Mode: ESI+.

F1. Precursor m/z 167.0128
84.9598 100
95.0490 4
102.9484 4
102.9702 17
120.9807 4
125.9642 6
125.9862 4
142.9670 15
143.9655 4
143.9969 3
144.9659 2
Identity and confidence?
Likely inorganic or metal-containing ion. RT 5.5 min.

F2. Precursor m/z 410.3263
81.0702 13 C6H9+
95.0856 14 C7H11+
105.0697 12 C8H9+
107.0859 14 C8H11+
109.1007 10 C8H13+
121.1014 9 C9H13+
135.1174 12 C10H15+
142.9387 17
147.1168 14 C11H15+
149.1321 10 C11H17+
159.1171 14 C12H15+
166.8522 9
201.1638 12 C15H21+
217.0685 10
228.2693 10 C15H34N+
243.2100 12
333.1309 11
335.1466 45
337.1600 12
339.2686 15 C24H35O+ (H9NO3 lost)
357.2794 100 C24H37O2+ (2 H2O + NH3 lost)
358.2805 11
363.1696 11
367.1378 11
389.1579 22
405.1546 12
407.1647 17
410.3240 53 C24H44NO4+ (precursor)
Annotation?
Composition C24H44NO4+; not identified further. Likely class: Steroids and steroid derivatives. RT 5.7 min.
Candidates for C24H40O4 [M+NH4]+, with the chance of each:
Hyodeoxycholic acid, CC(CCC(=O)O)C1CCC2C3CC(O)C4CC(O)CCC4(C)C3CCC12C, p=0.10
Deoxycholic acid, CC(CCC(=O)O)C1CCC2C3CCC4CC(O)CCC4(C)C3CC(O)C12C, p=0.05
Isodeoxycholic acid, CC(CCC(=O)O)C1CCC2C3C(O)CC4CCCCC4(C)C3CC(O)C12C, p=0.04
not listed, p=0.81

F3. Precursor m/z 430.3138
75.0265 100 C3H7S+
81.0701 10 C6H9+
92.0530 31 C3H10NS+
95.8951 5
133.1015 8 C10H13+
145.1013 11 C11H13+
159.1161 7 C12H15+
175.1484 7 C13H19+
201.1637 7 C15H21+
215.1785 9 C16H23+
339.2666 7
413.3043 7
430.3155 42 C27H44NOS+ (precursor)
What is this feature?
Ion C27H44NOS+, likely [M+H-2H2O]+ of C27H47NO3S; structure open. RT 5.3 min.
Candidates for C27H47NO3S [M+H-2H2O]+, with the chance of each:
CSCCNC(=O)CCC(C)C1CCC2C3C(O)CC4CC(O)CCC4(C)C3CCC12C, p=0.24
CSCCNC(=O)CCC(C)C1CCC2C3CC(O)C4CC(O)CCC4(C)C3CCC12C (in silico), p=0.11
CSCCNC(=O)CCC(C)C1CCC2C3CCC4CC(O)CCC4(C)C3CC(O)C12C, p=0.04
not listed, p=0.61

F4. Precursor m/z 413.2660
55.0745 2
66.0988 2
67.0548 2 C5H7+
81.0702 4 C6H9+
82.0420 2
95.0854 7 C7H11+
105.0702 2 C8H9+
109.1010 3 C8H13+
119.0856 4 C9H11+
121.1011 4 C9H13+
123.1168 6 C9H15+
127.0158 2 C7H4NaO+
135.1168 3 C10H15+
145.1020 3 C11H13+
147.1172 3 C11H15+
149.1325 2 C11H17+
159.1176 3 C12H15+
173.1333 3 C13H17+
197.1318 2 C15H17+
208.2280 2
213.1633 3 C16H21+
233.1628 2
253.1940 2 C19H25+
255.2095 3
303.0774 2
377.3228 3
395.3309 24
413.2664 100 C24H38NaO4+ (precursor)
What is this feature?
Ion C24H38NaO4+, likely [M+Na]+ of C24H38O4; structure open. RT 5.5 min.
Candidates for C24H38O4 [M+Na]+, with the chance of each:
Apocholic acid, CC(CCC(=O)O)C1CCC2=C3CCC4CC(O)CCC4(C)C3CC(O)C21C, p=0.30
3a,7k-chenodeoxy-cholic-acid, CC(CCC(=O)O)C1CCC2C3C(=O)CC4CC(O)CCC4(C)C3CCC12C, p=0.19
COC(=O)CC(C)C1CCC2C3C(O)CC4CC(=O)CCC4(C)C3CCC12C, p=0.05
not listed, p=0.46

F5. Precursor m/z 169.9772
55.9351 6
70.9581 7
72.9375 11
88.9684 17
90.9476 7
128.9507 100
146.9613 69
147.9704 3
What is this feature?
Likely inorganic or metal-containing ion. RT 5.6 min.

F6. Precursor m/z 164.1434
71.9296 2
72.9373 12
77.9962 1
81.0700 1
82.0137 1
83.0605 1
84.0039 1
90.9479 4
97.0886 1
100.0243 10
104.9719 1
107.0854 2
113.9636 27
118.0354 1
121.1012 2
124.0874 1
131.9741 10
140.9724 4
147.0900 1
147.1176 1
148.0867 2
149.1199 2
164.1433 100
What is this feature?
Likely inorganic or metal-containing ion. A better scan would help confirm this. RT 5.6 min.

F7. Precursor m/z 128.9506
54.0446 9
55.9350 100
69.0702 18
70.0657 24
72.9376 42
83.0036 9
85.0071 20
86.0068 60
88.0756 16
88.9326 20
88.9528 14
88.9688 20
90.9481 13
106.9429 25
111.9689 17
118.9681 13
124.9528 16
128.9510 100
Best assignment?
Likely inorganic or metal-containing ion. RT 5.5 min.

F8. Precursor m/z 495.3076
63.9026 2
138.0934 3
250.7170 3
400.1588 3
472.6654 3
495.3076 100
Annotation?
Ion formula probably C29H44NaO5+. Another ion of the same compound would help confirm this. RT 5.3 min.

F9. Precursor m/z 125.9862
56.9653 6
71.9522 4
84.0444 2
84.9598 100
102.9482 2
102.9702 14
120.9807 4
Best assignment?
Reads as calcium adduct ion (CaC3H4NO2+). RT 5.7 min.

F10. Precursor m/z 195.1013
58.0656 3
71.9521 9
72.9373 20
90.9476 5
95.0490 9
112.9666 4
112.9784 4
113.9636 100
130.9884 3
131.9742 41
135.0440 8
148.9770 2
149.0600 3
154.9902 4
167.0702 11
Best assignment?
Ion C11H15O3+, likely [M+H]+ of C11H14O3; structure open. Some main peaks are unassigned, so the spectrum may be mixed. RT 5.6 min.

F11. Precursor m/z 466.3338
75.0265 100 C3H7S+
76.0299 2
92.0528 27 C3H10NS+
135.1167 3
147.1169 3
161.1329 4
215.1790 3
316.7775 2
321.2580 4 C24H33+
339.2697 3
358.8168 2
418.3337 4
430.3145 11 C27H44NOS+ (2 H2O lost)
448.3258 2
Which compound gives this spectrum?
Tentatively CSCCNC(=O)CCC(C)C1CCC2C3CCC4CC(O)CCC4(C)C3CC(O)C12C or a related isomer (C27H47NO3S, [M+H]+). Likely class: Steroids and steroid derivatives. RT 5.3 min.
Candidates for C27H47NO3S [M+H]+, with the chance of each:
CSCCNC(=O)CCC(C)C1CCC2C3CCC4CC(O)CCC4(C)C3CC(O)C12C, p=0.24
CSCCNC(=O)CCC(C)C1CCC2C3C(O)CC4CC(O)CCC4(C)C3CCC12C, p=0.19
not listed, p=0.57

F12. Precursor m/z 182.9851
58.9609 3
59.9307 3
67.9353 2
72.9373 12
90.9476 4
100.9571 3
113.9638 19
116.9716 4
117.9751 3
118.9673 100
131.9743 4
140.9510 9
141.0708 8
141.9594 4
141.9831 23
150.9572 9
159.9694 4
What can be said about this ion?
Likely inorganic or metal-containing ion. RT 5.7 min.

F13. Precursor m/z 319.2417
81.0701 5 C6H9+
93.0700 1 C7H9+
95.0856 8 C7H11+
105.0702 1 C8H9+
107.0857 1 C8H11+
109.1011 1 C8H13+
119.0856 7 C9H11+
131.0854 1 C10H11+
145.1012 1 C11H13+
155.0857 1 C12H11+
157.1012 2 C12H13+
159.1163 3 C12H15+
171.1165 7 C13H15+
181.1013 1 C14H13+
183.1164 2 C14H15+
195.1168 3 C15H15+
197.1323 1 C15H17+
209.1327 11 C16H17+
211.1474 7 C16H19+
223.1483 8 C17H19+ (C7H12 lost)
225.1633 5 C17H21+ (C7H10 lost)
227.1796 2 C17H23+ (C7H8 lost)
237.1636 5 C18H21+ (C6H10 lost)
249.1643 3 C19H21+ (C5H10 lost)
263.1795 7 C20H23+ (C4H8 lost)
277.1953 4 C21H25+ (C3H6 lost)
291.2095 1 C22H27+ (C2H4 lost)
319.2419 100 C24H31+ (precursor)
Best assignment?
Ion formula probably C24H31+. RT 5.4 min.

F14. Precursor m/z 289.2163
56.0499 6
74.0602 7
81.0699 19 C6H9+
88.0759 12
93.0699 14 C7H9+
95.0854 39 C7H11+
99.0439 7 C5H7O2+
105.0700 7 C8H9+
107.0854 19 C8H11+
109.1013 17 C8H13+
119.0855 14 C9H11+
121.1010 22 C9H13+
122.0813 12
133.1011 17 C10H13+
135.1162 10 C10H15+
147.1162 23 C11H15+
149.1323 19 C11H17+
161.1324 17 C12H17+
165.0911 18 C10H13O2+
175.1480 11 C13H19+
179.1062 10 C11H15O2+
181.1221 7 C11H17O2+
193.1226 7 C12H17O2+ (C7H12 lost)
217.1223 19 C14H17O2+ (C5H12 lost)
242.2478 57
253.1954 11 C19H25+ (2 H2O lost)
271.2062 7 C19H27O+ (H2O lost)
289.2154 100 C19H29O2+ (precursor)
What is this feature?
Composition C19H29O2+; not identified further. RT 5.1 min.

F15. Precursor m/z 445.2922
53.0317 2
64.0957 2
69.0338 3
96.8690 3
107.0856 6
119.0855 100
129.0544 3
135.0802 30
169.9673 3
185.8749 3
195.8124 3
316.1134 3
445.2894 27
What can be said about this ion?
Formula candidates: C25H42NaO5+, score 0.35. Fragments with one fitting formula: 135.0802 C9H11O+, 119.0855 C9H11+, 107.0856 C8H11+. RT 5.5 min.

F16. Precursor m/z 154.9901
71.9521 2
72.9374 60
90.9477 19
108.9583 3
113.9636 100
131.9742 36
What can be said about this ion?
Likely inorganic or metal-containing ion. RT 5.4 min.

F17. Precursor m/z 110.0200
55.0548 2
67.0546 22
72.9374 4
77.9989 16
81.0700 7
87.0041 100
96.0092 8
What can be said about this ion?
Reads as magnesium adduct ion (MgC2H4N3O+). A better scan would help confirm this. RT 5.4 min.

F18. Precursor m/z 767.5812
81.0701 6 C6H9+
95.0855 6 C7H11+
107.0855 5 C8H11+
109.1013 4 C8H13+
119.0856 3
121.1014 5 C9H13+
133.1012 4 C10H13+
135.1168 9 C10H15+
147.1165 6 C11H15+
149.1324 7 C11H17+
161.1324 5 C12H17+
163.1480 5 C12H19+
175.1480 6 C13H19+
181.1225 3
189.1639 3
195.1378 6 C12H19O2+
201.1633 4
215.1795 10 C16H23+
221.1538 6 C14H21O2+
229.1952 5 C17H25+
235.1695 3
243.2101 6 C18H27+
247.1691 4 C16H23O2+
275.2008 4 C18H27O2+
321.2574 8 C24H33+
339.2681 14 C24H35O+
357.2788 100 C24H37O2+
358.2822 13
What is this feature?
Tentatively CC(CCC(=O)OC1CCC2(C)C(CCC3C2CC(O)C2(C)C(C(C)CCC(=O)O)CCC32)C1)C1CCC2C3CCC4CC(O)CCC4(C)C3CC(O)C12C or a related isomer (C48H78O7, [M+H]+). Likely class: Steroids and steroid derivatives. RT 5.8 min.

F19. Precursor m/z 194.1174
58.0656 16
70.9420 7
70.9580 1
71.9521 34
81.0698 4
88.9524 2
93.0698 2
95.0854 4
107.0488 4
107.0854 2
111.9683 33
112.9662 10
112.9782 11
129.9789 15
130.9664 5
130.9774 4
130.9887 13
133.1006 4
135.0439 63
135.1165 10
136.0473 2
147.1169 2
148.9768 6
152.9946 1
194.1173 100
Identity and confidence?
Ion C11H16NO2+, likely [M]+ of C11H16NO2; structure open. RT 5.2 min.

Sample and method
Sample origin: Rattus
Acquired on: Q Exactive
Preparation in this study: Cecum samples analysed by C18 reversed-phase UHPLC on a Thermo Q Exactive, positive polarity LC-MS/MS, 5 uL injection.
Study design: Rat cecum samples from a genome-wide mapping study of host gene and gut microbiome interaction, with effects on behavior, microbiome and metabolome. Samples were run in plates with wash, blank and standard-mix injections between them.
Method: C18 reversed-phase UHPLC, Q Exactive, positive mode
Material: cecum
Project: SEED - Rat Cecum
